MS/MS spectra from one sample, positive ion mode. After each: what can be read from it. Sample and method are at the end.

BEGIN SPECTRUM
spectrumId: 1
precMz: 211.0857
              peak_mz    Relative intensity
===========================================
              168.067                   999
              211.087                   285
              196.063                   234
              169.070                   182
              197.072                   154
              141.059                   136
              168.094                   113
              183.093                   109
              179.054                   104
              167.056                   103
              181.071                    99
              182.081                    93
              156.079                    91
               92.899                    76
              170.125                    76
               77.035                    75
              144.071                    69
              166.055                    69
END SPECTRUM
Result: Likely formula C13H10N2O ([M+H]+, ion C13H11N2O+). Estimated probability 0.82. Eluted at 62 s.
Fragment ions: 168.067 = C11H8N2+•; 183.093 = C12H11N2+ loss of CO; 196.063 = C12H8N2O+•; 197.072 = C12H9N2O+ loss of CH2; 211.087 = precursor
Chance of each structure: Pyocyanin, C[n+]1c2ccccc2nc2c([O-])cccc21 as [M+H]+ 0.10; 1-Methoxyphenazine, COc1cccc2nc3ccccc3nc12 as [M+H]+ 0.08; C[n+]1c2ccccc2nc2cc(O)ccc21 as [M]+ 0.04; not listed 0.78

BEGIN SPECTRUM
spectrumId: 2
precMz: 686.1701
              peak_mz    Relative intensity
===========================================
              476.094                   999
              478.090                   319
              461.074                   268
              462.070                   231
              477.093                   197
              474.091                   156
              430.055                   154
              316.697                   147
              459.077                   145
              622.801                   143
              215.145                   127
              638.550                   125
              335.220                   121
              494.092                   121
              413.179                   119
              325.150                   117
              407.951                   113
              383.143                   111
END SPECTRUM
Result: Tentative formulas, best first: C25H37NO19P+ (83% of fragment height). Eluted at 155 s.

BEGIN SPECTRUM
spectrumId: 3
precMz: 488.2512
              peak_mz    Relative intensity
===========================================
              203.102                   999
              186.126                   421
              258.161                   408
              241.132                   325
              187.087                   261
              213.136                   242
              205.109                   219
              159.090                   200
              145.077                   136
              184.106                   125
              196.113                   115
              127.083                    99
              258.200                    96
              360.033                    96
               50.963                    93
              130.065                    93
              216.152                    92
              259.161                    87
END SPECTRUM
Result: Ion formula probably C24H34N5O6+. Another ion of the same compound would help confirm this. Estimated probability 0.56. Eluted at 187 s.
Fragment ions: 130.065 = C9H8N+; 145.077 = C9H9N2+; 159.090 = C10H11N2+; 186.126 = C13H16N+; 187.087 = C11H11N2O+; 196.113 = C14H14N+; 203.102 = C8H15N2O4+; 258.161 = C15H20N3O+

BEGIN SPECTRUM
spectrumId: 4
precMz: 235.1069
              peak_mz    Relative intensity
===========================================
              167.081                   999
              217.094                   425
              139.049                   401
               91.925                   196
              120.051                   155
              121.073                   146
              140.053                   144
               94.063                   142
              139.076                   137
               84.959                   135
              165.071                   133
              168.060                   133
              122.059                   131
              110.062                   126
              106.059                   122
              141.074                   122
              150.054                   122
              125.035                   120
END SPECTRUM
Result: Ion formula probably C12H15N2O3+. Eluted at 200 s.

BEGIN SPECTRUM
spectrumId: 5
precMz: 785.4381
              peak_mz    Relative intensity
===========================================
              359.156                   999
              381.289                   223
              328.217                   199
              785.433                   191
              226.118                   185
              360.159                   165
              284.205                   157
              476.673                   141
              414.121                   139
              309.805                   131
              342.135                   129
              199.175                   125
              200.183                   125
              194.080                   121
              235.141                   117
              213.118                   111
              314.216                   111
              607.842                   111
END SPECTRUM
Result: Likely formula C35H60N8O12 ([M+H]+, ion C35H61N8O12+). A better scan would help confirm this. Estimated probability 0.90. Eluted at 205 s.
Fragment ions: 226.118 = C10H16N3O3+; 284.205 = C8H26N7O4+; 328.217 = C11H30N5O6+; 381.289 = C25H37N2O+; 785.433 = precursor

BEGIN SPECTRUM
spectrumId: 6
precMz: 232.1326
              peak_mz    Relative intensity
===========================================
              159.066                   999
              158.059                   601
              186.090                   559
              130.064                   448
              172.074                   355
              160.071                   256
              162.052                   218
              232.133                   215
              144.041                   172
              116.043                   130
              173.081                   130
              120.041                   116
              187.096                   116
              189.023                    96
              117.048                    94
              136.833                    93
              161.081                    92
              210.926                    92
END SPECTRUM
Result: Composition C14H18NO2+; not identified further. A better scan would help confirm this. Eluted at 280 s.

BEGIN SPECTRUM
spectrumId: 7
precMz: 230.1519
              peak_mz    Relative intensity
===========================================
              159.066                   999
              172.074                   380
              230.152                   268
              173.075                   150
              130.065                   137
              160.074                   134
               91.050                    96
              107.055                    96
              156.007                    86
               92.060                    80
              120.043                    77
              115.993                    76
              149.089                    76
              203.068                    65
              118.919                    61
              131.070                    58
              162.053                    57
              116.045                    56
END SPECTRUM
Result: Ion formula probably C15H20NO+. A better scan would help confirm this. Some main peaks are unassigned, so the spectrum may be mixed. Eluted at 299 s.

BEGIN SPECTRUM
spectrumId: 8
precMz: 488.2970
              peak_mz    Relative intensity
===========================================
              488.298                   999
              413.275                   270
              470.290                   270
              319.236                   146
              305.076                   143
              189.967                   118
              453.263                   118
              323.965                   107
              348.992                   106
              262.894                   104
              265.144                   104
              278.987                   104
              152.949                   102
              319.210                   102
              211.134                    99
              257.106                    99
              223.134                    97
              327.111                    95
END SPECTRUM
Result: Composition C26H43NNaO6+; not identified further. A better scan would help confirm this. Eluted at 302 s.

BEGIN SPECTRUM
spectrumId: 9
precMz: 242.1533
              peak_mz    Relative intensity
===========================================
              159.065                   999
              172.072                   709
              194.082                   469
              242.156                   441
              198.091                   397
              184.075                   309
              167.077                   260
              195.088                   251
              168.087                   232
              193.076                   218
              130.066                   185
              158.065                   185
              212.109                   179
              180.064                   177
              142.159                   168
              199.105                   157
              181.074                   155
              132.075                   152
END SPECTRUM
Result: Low-mass fragments fit 130.066 C9H8N+. Commonly read as 130.066 (indole methylene), though other structures fit. Eluted at 316 s.

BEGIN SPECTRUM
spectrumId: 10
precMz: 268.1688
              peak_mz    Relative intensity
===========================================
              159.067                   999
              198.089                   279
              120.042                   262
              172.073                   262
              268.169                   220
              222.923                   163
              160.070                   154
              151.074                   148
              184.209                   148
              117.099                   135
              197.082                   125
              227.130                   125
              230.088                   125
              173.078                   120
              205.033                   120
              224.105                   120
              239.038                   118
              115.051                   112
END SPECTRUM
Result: Likely formula C18H21NO ([M+H]+, ion C18H22NO+). Some main peaks are unassigned, so the spectrum may be mixed. Eluted at 323 s.

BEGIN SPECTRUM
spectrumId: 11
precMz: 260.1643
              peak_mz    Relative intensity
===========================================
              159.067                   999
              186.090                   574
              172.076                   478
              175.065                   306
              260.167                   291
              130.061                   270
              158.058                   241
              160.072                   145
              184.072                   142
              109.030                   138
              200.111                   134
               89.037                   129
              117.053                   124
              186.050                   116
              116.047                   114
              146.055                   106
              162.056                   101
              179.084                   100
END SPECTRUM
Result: Likely formula C16H21NO2 ([M+H]+, ion C16H22NO2+). Likely class: Quinolines and derivatives. Estimated probability 0.85. Eluted at 327 s.
Fragment ions: 89.037 = C7H5+; 159.067 = C10H9NO+•; 162.056 = C9H8NO2+ loss of C7H14; 172.076 = C11H10NO+ loss of C5H12O; 186.090 = C12H12NO+ loss of C4H10O; 260.167 = precursor

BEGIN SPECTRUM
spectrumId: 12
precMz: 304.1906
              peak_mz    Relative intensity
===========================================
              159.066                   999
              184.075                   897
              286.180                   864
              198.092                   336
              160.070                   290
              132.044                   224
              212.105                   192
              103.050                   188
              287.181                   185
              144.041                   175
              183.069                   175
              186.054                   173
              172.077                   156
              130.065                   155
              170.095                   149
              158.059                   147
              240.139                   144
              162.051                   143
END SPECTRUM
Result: Neutral losses: H2O to 286.180. Low-mass fragments fit 130.065 C9H8N+. Commonly read as 130.065 (indole methylene), though other structures fit. Eluted at 329 s.

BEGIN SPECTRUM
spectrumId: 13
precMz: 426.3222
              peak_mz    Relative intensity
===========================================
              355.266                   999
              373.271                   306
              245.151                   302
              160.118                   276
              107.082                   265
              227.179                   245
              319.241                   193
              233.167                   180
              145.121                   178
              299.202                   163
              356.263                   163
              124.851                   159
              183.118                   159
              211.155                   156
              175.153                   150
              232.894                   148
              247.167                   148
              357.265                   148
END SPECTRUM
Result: Ion formula probably C24H44NO5+. Some main peaks are unassigned, so the spectrum may be mixed. Eluted at 333 s.

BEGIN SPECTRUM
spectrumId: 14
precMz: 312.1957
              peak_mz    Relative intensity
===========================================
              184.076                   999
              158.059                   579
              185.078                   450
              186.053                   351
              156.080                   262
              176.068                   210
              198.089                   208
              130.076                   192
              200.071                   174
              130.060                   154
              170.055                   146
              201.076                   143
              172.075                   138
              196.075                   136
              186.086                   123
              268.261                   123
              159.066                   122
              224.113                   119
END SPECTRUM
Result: Not annotated. Eluted at 383 s.

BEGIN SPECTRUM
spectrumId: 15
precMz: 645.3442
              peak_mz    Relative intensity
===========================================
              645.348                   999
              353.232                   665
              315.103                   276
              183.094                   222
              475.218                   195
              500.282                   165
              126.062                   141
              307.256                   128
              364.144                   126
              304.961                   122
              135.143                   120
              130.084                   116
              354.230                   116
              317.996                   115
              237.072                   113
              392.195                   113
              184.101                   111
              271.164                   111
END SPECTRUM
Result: Ion formula probably C30H54NaO13+. A better scan would help confirm this. Eluted at 383 s.

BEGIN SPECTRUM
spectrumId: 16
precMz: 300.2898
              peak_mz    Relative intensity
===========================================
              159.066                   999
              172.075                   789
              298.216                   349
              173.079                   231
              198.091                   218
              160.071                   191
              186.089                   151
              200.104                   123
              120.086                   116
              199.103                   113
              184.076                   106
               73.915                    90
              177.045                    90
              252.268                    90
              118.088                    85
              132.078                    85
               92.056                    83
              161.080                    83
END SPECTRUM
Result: Composition C18H38NO2+; not identified further. Some main peaks are unassigned, so the spectrum may be mixed. Eluted at 393 s.

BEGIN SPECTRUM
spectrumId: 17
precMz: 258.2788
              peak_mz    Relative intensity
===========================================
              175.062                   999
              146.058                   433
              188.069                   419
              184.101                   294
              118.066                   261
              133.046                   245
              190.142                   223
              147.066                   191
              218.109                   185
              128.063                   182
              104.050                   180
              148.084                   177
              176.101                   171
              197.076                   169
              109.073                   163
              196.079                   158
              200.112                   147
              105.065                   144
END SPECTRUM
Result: Not annotated. Eluted at 431 s.

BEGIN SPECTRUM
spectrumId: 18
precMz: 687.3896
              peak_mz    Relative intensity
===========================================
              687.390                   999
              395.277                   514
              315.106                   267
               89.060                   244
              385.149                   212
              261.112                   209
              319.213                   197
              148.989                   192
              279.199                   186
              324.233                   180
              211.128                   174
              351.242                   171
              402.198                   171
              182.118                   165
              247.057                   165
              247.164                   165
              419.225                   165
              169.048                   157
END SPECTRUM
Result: Ion formula probably C33H60NaO13+. A better scan would help confirm this. Estimated probability 0.80. Eluted at 441 s.
Fragment ions: 89.060 = C4H9O2+; 261.112 = C15H17O4+; 319.213 = C16H31O6+; 385.149 = C16H26NaO9+; 687.390 = precursor

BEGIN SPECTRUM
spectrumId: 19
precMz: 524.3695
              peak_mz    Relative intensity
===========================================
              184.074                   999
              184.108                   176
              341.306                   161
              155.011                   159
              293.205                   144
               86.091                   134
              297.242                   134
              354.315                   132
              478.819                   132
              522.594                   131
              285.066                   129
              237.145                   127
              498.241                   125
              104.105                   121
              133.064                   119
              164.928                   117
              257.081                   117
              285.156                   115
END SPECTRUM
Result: Ion formula probably C26H55NO7P+. Eluted at 443 s.

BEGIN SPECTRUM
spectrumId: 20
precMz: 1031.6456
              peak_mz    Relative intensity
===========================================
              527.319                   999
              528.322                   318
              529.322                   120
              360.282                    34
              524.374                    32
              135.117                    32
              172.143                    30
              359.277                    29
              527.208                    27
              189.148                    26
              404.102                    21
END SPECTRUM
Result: Ion formula probably C52H96NaO18+. Some main peaks are unassigned, so the spectrum may be mixed. Eluted at 451 s.

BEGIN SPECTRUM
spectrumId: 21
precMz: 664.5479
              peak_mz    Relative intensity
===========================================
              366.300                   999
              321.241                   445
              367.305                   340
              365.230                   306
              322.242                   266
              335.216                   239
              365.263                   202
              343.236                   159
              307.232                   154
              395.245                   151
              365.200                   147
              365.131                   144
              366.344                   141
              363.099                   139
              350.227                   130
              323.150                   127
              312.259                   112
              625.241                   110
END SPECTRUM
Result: Ion formula probably C40H74NO6+. A better scan would help confirm this. Estimated probability 0.80. Eluted at 468 s.
Fragment ions: 321.241 = C20H33O3+; 323.150 = C17H23O6+; 365.230 = C21H33O5+; 366.300 = C22H40NO3+; 395.245 = C22H35O6+

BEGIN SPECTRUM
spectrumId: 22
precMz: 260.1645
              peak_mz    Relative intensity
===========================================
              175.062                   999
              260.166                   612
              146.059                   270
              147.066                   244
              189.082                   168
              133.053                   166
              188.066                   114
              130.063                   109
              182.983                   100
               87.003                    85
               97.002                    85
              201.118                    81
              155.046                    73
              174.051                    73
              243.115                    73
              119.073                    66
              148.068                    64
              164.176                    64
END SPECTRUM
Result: [M+H]+ of C16H21NO2; probably 2-heptyl-3-hydroxy-4(1H)-Quinolone, CCCCCCCc1nc2ccccc2c(O)c1O or a near isomer. Likely class: Quinolines and derivatives. Estimated probability 0.74. Eluted at 485 s.
Fragment ions: 133.053 = C8H7NO+•; 146.059 = C9H8NO+; 175.062 = C10H9NO2+•; 260.166 = precursor
Chance of each structure for C16H21NO2 [M+H]+: 2-heptyl-3-hydroxy-4(1H)-Quinolone, CCCCCCCc1nc2ccccc2c(O)c1O 0.43; not listed 0.57

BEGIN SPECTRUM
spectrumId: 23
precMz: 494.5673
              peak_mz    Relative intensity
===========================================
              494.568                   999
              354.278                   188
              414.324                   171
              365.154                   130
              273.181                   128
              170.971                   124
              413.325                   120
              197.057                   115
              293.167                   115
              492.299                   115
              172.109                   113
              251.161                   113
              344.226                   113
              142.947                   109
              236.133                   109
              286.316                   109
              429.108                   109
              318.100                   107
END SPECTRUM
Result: Ion formula probably C34H72N+. A better scan would help confirm this. Some main peaks are unassigned, so the spectrum may be mixed. Eluted at 503 s.

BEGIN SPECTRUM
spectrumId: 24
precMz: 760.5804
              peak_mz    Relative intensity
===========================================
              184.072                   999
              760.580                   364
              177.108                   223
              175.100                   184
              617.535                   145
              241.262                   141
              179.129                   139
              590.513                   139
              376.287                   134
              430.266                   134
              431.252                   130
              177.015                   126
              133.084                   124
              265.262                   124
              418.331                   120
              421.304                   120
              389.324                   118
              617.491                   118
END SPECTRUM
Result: Probably PC 34:1, C42H82NO8P, as [M+H]+. A better scan would help confirm this. Estimated probability 0.85. Eluted at 504 s.
Fragment ions: 175.100 = C11H13NO+•; 177.015 = C2H10O7P+; 179.129 = C11H17NO+•; 184.072 = C9H12O4+•; 389.324 = C22H45O5+; 421.304 = C22H46O5P+; 590.513 = C37H68NO4+; 617.491 = C35H70O6P+; 760.580 = precursor

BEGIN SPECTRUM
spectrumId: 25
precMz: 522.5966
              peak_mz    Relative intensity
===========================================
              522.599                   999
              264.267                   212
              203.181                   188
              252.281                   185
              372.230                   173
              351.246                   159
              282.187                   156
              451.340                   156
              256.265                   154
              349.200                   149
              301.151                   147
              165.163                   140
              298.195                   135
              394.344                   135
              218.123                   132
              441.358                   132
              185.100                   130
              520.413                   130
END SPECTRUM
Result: Ion formula probably C36H76N+. Some main peaks are unassigned, so the spectrum may be mixed. Eluted at 507 s.

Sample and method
Sample origin: Pseudomonas aeruginosa
Acquired on: maXis
Study design: Pseudomonas aeruginosa strains were grown as cultures with or without bicarbonate, and the agar medium was sampled at positions through its depth and width (3D sectioning) for metabolomics. The design compares several strains (PAO1, PA14, and two cystic fibrosis isolates) with and without bicarbonate, along with medium controls.
Treatment: bicarbonate
Strain: PAO1
Study: Bicarbonate and Pseudomonas 3D
